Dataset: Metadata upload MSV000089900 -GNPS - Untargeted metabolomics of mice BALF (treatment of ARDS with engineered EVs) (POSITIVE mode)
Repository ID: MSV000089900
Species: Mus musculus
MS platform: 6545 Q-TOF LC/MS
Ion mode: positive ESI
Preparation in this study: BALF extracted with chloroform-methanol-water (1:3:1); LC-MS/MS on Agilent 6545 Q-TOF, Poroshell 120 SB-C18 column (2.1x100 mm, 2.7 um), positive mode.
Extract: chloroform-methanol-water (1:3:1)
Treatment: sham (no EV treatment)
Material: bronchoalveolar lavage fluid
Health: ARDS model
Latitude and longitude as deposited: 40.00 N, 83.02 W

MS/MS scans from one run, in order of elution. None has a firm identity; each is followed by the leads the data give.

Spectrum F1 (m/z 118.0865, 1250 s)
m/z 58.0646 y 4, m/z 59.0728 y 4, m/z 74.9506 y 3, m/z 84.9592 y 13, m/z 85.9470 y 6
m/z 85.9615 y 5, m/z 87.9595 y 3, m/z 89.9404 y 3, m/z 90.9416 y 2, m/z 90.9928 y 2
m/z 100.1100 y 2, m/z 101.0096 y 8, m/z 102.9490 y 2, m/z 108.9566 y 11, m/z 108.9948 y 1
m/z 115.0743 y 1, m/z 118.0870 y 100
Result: Ion formula probably C5H12NO2+.

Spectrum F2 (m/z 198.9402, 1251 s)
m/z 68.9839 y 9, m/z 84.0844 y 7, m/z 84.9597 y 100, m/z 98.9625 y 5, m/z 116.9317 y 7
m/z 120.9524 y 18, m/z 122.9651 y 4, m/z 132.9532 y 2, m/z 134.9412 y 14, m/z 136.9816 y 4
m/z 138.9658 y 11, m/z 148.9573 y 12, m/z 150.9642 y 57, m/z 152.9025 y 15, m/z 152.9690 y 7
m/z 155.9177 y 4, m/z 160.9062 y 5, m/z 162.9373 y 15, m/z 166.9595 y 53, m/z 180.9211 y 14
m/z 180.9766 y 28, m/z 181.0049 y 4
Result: Reads as inorganic or metal-containing ion. (p = 0.80)

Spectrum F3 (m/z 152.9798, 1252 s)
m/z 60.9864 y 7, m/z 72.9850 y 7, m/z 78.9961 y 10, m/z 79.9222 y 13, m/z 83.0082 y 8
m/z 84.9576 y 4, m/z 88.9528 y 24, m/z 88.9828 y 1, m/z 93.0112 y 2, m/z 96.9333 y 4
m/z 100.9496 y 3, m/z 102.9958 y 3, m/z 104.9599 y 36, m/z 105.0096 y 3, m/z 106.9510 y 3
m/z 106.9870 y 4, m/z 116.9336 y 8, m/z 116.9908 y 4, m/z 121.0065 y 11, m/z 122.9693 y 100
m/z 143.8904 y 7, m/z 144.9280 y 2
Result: Reads as inorganic or metal-containing ion. (p = 0.80)

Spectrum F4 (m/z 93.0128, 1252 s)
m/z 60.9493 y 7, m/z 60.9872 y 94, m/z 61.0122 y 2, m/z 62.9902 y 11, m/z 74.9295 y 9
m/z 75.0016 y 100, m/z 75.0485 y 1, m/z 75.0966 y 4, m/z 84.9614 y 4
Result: Losses from the precursor: H2O to 75.0016, CH4O to 60.9872.

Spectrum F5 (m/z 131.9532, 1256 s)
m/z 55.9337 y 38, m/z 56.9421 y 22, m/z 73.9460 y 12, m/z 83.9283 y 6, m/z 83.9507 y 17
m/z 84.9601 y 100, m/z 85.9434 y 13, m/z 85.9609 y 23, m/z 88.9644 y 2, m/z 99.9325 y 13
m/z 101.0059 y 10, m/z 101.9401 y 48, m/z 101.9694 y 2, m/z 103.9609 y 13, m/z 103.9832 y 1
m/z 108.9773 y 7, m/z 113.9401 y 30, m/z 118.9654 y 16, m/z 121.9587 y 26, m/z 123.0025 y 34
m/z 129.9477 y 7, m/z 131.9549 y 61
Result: Reads as inorganic or metal-containing ion. (p = 0.65)

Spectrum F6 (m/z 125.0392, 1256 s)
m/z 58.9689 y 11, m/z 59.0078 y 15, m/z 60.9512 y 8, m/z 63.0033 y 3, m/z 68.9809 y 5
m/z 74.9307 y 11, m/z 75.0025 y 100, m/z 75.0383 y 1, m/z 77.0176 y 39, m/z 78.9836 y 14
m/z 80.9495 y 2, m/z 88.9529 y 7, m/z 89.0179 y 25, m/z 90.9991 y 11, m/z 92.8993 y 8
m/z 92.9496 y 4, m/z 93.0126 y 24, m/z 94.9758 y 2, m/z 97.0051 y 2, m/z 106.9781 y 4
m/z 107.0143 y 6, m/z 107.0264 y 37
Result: Reads as aluminium adduct ion (AlC2H10O4+). (p = 0.68)

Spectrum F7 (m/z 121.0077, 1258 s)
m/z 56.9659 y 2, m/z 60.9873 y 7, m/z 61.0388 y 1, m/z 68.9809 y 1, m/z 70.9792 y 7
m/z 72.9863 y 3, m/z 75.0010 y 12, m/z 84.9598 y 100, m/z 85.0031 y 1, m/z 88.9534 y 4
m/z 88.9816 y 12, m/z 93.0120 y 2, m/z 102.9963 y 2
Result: Reads as inorganic or metal-containing ion. (p = 0.80)

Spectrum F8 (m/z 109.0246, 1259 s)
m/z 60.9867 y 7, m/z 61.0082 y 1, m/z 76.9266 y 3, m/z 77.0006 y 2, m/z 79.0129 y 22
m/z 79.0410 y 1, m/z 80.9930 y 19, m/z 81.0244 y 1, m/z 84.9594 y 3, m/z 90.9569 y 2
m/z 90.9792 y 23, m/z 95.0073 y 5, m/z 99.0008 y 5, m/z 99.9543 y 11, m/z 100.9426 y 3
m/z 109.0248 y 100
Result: Losses from the precursor: C2H4 to 80.9930, CH2O to 79.0129.

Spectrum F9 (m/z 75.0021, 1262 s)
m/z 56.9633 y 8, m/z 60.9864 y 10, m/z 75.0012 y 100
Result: Reads as inorganic or metal-containing ion. This scan alone may not settle the call. (p = 0.78)

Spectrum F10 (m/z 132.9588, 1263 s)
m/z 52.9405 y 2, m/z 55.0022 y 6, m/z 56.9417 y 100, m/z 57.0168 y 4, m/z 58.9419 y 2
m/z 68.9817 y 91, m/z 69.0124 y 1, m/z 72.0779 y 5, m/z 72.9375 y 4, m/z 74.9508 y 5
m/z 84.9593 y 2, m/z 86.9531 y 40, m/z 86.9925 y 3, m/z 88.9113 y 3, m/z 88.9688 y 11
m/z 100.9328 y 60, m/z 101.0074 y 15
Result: Reads as inorganic or metal-containing ion. (p = 0.80)

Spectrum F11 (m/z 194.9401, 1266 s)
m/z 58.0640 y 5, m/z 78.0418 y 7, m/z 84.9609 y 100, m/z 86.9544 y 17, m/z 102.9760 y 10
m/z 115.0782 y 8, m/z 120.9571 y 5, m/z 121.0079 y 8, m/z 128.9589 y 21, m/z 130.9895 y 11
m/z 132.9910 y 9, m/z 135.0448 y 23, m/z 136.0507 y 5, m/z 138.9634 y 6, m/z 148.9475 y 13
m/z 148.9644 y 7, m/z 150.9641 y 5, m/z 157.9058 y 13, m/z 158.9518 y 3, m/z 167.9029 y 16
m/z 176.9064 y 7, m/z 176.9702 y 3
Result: Reads as inorganic or metal-containing ion. (p = 0.65)

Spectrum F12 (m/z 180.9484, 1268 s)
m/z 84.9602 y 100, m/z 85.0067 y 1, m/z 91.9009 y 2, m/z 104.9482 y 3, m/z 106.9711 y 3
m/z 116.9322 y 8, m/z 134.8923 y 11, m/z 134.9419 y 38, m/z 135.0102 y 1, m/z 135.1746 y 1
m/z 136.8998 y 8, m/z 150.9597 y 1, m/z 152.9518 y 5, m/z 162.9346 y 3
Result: Reads as inorganic or metal-containing ion. (p = 0.80)

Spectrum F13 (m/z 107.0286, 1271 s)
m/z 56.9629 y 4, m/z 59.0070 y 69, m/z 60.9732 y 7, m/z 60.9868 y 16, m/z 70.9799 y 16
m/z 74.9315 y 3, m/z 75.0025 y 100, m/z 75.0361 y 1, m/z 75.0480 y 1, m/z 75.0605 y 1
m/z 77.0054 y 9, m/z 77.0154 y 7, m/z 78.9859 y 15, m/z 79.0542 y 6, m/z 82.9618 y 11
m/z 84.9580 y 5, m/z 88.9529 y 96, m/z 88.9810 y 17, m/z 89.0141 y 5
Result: Losses from the precursor: CH4O to 75.0025, C2H6O to 60.9868.

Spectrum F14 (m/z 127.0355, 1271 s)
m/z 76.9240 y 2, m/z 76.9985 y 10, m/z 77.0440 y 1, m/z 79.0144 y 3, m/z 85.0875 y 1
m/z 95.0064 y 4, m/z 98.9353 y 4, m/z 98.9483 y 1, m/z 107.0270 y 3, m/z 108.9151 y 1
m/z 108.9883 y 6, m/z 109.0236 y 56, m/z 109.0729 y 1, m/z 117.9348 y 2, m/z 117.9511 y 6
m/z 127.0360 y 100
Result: Reads as magnesium adduct ion (MgC3H7N2O2+). This scan alone may not settle the call. (p = 0.69)

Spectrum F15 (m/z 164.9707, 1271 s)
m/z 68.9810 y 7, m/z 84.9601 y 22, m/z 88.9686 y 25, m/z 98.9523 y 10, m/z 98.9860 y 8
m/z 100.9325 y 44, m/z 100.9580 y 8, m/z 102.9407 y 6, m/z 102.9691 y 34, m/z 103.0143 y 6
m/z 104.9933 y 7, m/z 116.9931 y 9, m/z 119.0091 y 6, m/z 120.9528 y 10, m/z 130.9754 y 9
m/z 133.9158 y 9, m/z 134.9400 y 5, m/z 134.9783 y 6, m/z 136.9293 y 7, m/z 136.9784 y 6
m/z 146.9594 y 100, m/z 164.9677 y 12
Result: Reads as inorganic or metal-containing ion. (p = 0.80)

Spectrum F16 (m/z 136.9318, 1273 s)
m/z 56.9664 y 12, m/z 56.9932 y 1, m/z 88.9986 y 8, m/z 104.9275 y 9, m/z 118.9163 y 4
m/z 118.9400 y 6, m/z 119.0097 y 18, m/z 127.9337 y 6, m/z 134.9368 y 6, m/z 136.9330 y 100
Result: Reads as inorganic or metal-containing ion. (p = 0.65)

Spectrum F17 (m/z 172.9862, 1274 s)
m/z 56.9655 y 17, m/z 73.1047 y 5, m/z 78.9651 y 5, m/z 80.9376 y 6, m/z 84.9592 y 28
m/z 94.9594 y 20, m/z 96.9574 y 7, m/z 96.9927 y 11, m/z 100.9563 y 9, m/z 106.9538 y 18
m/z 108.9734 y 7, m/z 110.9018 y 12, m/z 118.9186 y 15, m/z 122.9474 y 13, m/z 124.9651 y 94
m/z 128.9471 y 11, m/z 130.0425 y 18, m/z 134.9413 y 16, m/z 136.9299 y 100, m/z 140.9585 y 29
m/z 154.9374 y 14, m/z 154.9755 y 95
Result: Reads as inorganic or metal-containing ion. (p = 0.80)

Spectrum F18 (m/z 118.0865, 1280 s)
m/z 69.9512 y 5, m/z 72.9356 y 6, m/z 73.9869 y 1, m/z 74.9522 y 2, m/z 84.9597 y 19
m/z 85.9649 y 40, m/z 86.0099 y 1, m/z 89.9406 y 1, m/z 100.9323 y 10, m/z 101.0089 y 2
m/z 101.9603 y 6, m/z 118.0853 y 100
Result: Reads as inorganic or metal-containing ion. (p = 0.80)

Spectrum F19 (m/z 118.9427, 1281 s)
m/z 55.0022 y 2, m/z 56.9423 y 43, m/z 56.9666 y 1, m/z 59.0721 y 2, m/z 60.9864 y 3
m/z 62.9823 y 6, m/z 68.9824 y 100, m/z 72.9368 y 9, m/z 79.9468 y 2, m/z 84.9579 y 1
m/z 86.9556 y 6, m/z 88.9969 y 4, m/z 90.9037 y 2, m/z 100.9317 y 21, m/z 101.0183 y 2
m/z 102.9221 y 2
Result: Reads as inorganic or metal-containing ion. (p = 0.80)

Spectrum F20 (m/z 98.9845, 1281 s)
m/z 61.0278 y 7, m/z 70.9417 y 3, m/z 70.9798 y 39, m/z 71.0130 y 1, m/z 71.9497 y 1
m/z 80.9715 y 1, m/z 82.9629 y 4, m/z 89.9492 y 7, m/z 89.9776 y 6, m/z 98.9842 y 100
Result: Reads as inorganic or metal-containing ion. This scan alone may not settle the call. (p = 0.78)

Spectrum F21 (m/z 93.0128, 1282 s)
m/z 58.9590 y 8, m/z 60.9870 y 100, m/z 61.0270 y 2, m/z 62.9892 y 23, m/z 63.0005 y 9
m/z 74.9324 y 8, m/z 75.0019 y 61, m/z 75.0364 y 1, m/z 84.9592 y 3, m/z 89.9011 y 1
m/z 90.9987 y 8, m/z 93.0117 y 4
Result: Losses from the precursor: H2O to 75.0019, CH4O to 60.9870.

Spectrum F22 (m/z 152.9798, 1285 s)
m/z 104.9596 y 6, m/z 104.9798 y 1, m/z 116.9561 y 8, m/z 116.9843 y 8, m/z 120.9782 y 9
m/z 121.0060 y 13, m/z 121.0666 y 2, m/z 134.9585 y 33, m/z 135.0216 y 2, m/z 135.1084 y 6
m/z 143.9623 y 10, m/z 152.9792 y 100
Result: Reads as inorganic or metal-containing ion. (p = 0.65)
